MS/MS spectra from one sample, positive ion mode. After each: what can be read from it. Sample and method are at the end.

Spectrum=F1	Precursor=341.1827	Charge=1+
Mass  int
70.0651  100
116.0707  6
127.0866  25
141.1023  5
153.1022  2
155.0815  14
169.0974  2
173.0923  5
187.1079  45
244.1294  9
Likely CC(NC(=O)C1CCCN1C(=O)CNC(=O)C1CCCN1)C(=O)O or a close isomer (C15H24N4O5, [M+H]+). Likely class: Polypeptides. RT 76 s.
Chance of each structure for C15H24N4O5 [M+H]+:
CC(NC(=O)C1CCCN1C(=O)CNC(=O)C1CCCN1)C(=O)O 76%
not listed 24%
Assigned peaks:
70.0651 = C4H8N+
116.0707 = C5H10NO2+
127.0866 = C6H11N2O+
141.1023 = C7H13N2O+
155.0815 = C7H11N2O2+
173.0923 = C7H13N2O3+
187.1079 = C8H15N2O3+
244.1294 = C10H18N3O4+

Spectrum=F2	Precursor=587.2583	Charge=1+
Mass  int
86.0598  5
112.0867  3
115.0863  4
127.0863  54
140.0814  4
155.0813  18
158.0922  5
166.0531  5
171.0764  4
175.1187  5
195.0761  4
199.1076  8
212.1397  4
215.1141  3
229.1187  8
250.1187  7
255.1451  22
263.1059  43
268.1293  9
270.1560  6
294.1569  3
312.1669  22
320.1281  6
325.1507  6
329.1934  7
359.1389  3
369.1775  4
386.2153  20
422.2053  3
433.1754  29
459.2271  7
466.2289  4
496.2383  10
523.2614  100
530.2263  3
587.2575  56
Best ion formula, uncertain: C23H39N8O8S+. RT 77 s.
Assigned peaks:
86.0598 = C4H8NO+
127.0863 = C6H11N2O+
155.0813 = C7H11N2O2+
158.0922 = C6H12N3O2+
166.0531 = C5H12NO3S+
171.0764 = C7H11N2O3+
175.1187 = C6H15N4O2+
195.0761 = C9H11N2O3+
212.1397 = C10H18N3O2+
250.1187 = C12H16N3O3+
268.1293 = C12H18N3O4+
312.1669 = C13H22N5O4+
325.1507 = C14H21N4O5+
369.1775 = C16H25N4O6+
386.2153 = C15H28N7O5+
433.1754 = C17H29N4O7S+
523.2614 = C22H35N8O7+
587.2575 = C23H39N8O8S+ precursor

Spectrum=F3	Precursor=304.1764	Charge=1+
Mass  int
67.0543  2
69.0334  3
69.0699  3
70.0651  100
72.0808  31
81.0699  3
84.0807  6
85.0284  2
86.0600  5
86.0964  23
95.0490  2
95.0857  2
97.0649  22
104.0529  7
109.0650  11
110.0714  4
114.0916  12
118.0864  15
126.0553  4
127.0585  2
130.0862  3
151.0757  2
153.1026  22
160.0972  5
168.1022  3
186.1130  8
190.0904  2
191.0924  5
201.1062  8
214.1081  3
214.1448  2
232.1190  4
Best ion formula, uncertain: C14H26NO6+. This spectrum alone may not be enough to confirm it. RT 77 s.
Assigned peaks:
70.0651 = C4H8N+
72.0808 = C4H10N+
84.0807 = C5H10N+
86.0600 = C4H8NO+
86.0964 = C5H12N+
97.0649 = C6H9O+
109.0650 = C7H9O+
114.0916 = C6H12NO+
118.0864 = C5H12NO2+
160.0972 = C7H14NO3+
186.1130 = C9H16NO3+
191.0924 = C8H15O5+

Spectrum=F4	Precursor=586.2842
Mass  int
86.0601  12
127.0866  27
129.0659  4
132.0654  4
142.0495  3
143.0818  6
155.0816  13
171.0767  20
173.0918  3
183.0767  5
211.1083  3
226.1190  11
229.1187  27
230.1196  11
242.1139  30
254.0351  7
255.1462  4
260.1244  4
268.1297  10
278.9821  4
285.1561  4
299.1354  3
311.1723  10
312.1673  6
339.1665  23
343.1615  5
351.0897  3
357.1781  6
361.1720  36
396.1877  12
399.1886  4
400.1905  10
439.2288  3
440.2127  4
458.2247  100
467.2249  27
Best ion formula, uncertain: C24H40N7O10+. Another ion of the same compound would help confirm this. RT 78 s.
Assigned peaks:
86.0601 = C4H8NO+
127.0866 = C6H11N2O+
129.0659 = C5H9N2O2+
132.0654 = C5H10NO3+
143.0818 = C6H11N2O2+
155.0816 = C7H11N2O2+
171.0767 = C7H11N2O3+
183.0767 = C8H11N2O3+
226.1190 = C10H16N3O3+
229.1187 = C10H17N2O4+
242.1139 = C10H16N3O4+
255.1462 = C11H19N4O3+
285.1561 = C12H21N4O4+
311.1723 = C14H23N4O4+
312.1673 = C13H22N5O4+
357.1781 = C15H25N4O6+
361.1720 = C14H25N4O7+
399.1886 = C17H27N4O7+
458.2247 = C19H32N5O8+
467.2249 = C20H31N6O7+

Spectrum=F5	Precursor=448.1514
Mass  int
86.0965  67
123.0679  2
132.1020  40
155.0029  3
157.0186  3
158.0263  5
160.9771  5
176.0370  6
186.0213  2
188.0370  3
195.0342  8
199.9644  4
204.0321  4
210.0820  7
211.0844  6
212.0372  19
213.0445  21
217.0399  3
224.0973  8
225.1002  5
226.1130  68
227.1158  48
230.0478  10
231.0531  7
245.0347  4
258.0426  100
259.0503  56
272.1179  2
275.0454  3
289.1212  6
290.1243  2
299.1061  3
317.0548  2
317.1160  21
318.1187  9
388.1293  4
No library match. No formula scored well. Small ions: 132.1020 C6H14NO2+, 86.0965 C5H12N+. Possible markers: 86.0965 (leucine or isoleucine immonium). RT 78 s.

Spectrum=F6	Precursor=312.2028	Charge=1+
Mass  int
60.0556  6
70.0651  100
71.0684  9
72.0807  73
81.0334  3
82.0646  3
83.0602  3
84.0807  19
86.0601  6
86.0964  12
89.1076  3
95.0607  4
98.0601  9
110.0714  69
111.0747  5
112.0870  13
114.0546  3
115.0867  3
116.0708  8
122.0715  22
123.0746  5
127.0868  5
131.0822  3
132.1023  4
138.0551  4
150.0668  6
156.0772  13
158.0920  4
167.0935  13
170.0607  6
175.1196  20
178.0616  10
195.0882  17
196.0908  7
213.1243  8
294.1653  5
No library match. No formula scored well. Small ions: 122.0715 C6H8N3+, 112.0870 C5H10N3+, 110.0714 C5H8N3+, 98.0601 C5H8NO+, 86.0964 C5H12N+, 86.0601 C4H8NO+, 84.0807 C5H10N+, 72.0807 C4H10N+, 70.0651 C4H8N+. Possible markers: 110.0714 (histidine immonium), 84.0807 (lysine or pipecolate immonium), 70.0651 (proline immonium). RT 79 s.

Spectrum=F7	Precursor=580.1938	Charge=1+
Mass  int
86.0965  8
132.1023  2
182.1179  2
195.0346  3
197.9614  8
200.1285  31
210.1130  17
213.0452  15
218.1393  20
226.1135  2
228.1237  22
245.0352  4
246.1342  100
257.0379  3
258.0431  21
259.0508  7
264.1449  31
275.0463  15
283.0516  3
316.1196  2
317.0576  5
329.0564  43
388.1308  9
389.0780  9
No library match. Formula candidates: C29H30N3O10+ (score 0.14, explains 92%); C30H34N3O5S2+ (score 0.09, explains 100%). Small ions: 86.0965 C5H12N+. RT 80 s.

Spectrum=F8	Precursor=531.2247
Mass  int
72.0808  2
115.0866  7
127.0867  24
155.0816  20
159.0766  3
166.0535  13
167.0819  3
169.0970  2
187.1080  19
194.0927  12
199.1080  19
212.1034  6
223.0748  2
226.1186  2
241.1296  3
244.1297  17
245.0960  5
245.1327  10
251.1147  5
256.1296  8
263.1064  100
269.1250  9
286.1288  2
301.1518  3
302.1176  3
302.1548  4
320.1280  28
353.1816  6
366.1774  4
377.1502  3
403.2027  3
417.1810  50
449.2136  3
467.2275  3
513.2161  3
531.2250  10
C21H35N6O8S+; most likely C21H34N6O8S as [M+H]+. No structure assigned. RT 80 s.
Assigned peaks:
115.0866 = C5H11N2O+
127.0867 = C6H11N2O+
155.0816 = C7H11N2O2+
166.0535 = C5H12NO3S+
187.1080 = C8H15N2O3+
194.0927 = C9H12N3O2+
199.1080 = C9H15N2O3+
212.1034 = C9H14N3O3+
244.1297 = C10H18N3O4+
251.1147 = C11H15N4O3+
256.1296 = C11H18N3O4+
269.1250 = C11H17N4O4+
353.1816 = C16H25N4O5+
366.1774 = C16H24N5O5+
417.1810 = C17H29N4O6S+
531.2250 = C21H35N6O8S+ precursor

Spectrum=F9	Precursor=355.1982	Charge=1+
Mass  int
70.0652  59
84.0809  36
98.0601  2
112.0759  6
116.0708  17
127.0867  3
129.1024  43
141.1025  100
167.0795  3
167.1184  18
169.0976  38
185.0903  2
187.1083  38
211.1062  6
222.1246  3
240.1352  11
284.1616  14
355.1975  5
Likely CC(N)C(=O)N1CCCC1C(=O)NC(C)C(=O)N1CCCC1C(=O)O or a close isomer (C16H26N4O5, [M+H]+). Likely class: Polypeptides. RT 80 s.
Chance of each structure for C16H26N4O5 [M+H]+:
CC(N)C(=O)N1CCCC1C(=O)NC(C)C(=O)N1CCCC1C(=O)O 74%
not listed 26%
Assigned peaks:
70.0652 = C4H8N+
84.0809 = C5H10N+
112.0759 = C6H10NO+
116.0708 = C5H10NO2+
129.1024 = C6H13N2O+
141.1025 = C7H13N2O+
167.1184 = C9H15N2O+
169.0976 = C8H13N2O2+
187.1083 = C8H15N2O3+
240.1352 = C11H18N3O3+
284.1616 = C13H22N3O4+
355.1975 = C16H27N4O5+ precursor

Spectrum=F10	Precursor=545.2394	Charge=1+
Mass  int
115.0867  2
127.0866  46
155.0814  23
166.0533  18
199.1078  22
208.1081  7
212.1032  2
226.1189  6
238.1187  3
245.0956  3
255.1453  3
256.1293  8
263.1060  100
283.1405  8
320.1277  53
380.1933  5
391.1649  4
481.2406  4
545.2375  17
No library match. No formula scored well. Small ions: 155.0814 C7H11N2O2+, 127.0866 C6H11N2O+. RT 83 s.

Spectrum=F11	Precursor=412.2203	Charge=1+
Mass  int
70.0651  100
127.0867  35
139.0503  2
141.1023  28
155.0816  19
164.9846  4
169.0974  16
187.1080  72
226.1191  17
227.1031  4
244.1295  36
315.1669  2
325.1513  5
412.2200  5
C18H30N5O6+; most likely C18H29N5O6 as [M+H]+. No structure assigned. Likely class: Polypeptides. RT 83 s.
Chance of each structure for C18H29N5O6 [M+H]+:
CC(NC(=O)C1CCCN1C(=O)CNC(=O)C(C)NC(=O)C1CCCN1)C(=O)O (in silico) 14%
not listed 86%
Assigned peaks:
70.0651 = C4H8N+
127.0867 = C6H11N2O+
141.1023 = C7H13N2O+
155.0816 = C7H11N2O2+
169.0974 = C8H13N2O2+
187.1080 = C8H15N2O3+
226.1191 = C10H16N3O3+
244.1295 = C10H18N3O4+
325.1513 = C14H21N4O5+
412.2200 = C18H30N5O6+ precursor

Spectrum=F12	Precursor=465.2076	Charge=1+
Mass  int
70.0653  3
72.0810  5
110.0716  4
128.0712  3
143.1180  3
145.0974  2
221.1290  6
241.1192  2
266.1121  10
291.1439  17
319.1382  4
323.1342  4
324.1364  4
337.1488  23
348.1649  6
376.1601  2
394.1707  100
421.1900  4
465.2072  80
C18H30N6NaO7+; most likely C18H30N6O7 as [M+Na]+. No structure assigned. Another ion of the same compound would help confirm this. RT 83 s.
Assigned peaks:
72.0810 = C4H10N+
221.1290 = C12H17N2O2+
266.1121 = C10H17N3NaO4+
319.1382 = C13H20N4NaO4+
337.1488 = C13H22N4NaO5+
348.1649 = C14H23N5NaO4+
465.2072 = C18H30N6NaO7+ precursor

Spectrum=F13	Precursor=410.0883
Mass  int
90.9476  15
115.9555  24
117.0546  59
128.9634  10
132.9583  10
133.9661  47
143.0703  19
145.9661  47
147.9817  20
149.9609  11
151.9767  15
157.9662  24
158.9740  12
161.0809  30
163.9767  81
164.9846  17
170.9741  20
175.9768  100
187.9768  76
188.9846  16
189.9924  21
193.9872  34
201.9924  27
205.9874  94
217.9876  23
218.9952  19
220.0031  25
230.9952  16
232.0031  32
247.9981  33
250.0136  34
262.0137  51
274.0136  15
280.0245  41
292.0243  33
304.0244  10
Probably not a sample metabolite as such: iron adduct ion, FeC14H26O10+. RT 84 s.

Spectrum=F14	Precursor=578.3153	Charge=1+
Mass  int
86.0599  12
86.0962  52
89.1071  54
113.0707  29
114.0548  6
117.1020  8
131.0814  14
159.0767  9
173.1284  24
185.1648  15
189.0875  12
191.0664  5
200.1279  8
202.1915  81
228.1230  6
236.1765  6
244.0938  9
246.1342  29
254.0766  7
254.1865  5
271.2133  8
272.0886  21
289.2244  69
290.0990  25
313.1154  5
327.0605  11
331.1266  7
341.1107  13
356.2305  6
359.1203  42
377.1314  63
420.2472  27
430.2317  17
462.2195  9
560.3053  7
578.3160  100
Tentatively CC(C)CC(NC(=O)C(CO)NC(=O)C(NC(=O)C(N)CCCN(O)C=O)C(O)C(=O)O)C(=O)NCCCCN or a related isomer (C23H43N7O10, [M+H]+). Likely class: Carboxylic acids and derivatives. RT 84 s.
Chance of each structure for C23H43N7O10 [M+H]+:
CC(C)CC(NC(=O)C(CO)NC(=O)C(NC(=O)C(N)CCCN(O)C=O)C(O)C(=O)O)C(=O)NCCCCN 24%
not listed 76%
Assigned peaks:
86.0599 = C4H8NO+
86.0962 = C5H12N+
89.1071 = C4H13N2+
113.0707 = C5H9N2O+
114.0548 = C5H8NO2+
117.1020 = C5H13N2O+
131.0814 = C5H11N2O2+
159.0767 = C6H11N2O3+
173.1284 = C8H17N2O2+
185.1648 = C10H21N2O+
191.0664 = C6H11N2O5+
200.1279 = C10H18NO3+
202.1915 = C10H24N3O+
228.1230 = C11H18NO4+
236.1765 = C13H22N3O+
254.0766 = C10H12N3O5+
254.1865 = C13H24N3O2+
271.2133 = C13H27N4O2+
289.2244 = C13H29N4O3+
313.1154 = C12H17N4O6+
341.1107 = C15H19NO8+•
359.1203 = C13H19N4O8+
377.1314 = C13H21N4O9+
462.2195 = C18H32N5O9+
560.3053 = C23H42N7O9+
578.3160 = C23H44N7O10+ precursor

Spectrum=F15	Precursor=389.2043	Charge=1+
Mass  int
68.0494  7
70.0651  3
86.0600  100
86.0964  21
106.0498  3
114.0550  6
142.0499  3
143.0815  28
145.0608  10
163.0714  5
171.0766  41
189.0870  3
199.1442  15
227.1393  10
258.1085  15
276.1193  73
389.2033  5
Best ion formula, uncertain: C16H29N4O7+. RT 85 s.
Assigned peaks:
68.0494 = C4H6N+
86.0600 = C4H8NO+
86.0964 = C5H12N+
114.0550 = C5H8NO2+
143.0815 = C6H11N2O2+
145.0608 = C5H9N2O3+
163.0714 = C5H11N2O4+
171.0766 = C7H11N2O3+
199.1442 = C10H19N2O2+
227.1393 = C11H19N2O3+
258.1085 = C10H16N3O5+
276.1193 = C10H18N3O6+
389.2033 = C16H29N4O7+ precursor

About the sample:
Source: Burkholderia
Instrument: Orbitrap ID-X
Extract: butanol
Method: Orbitrap ID-X LC-MS/MS
Medium: 2S4G
Dataset: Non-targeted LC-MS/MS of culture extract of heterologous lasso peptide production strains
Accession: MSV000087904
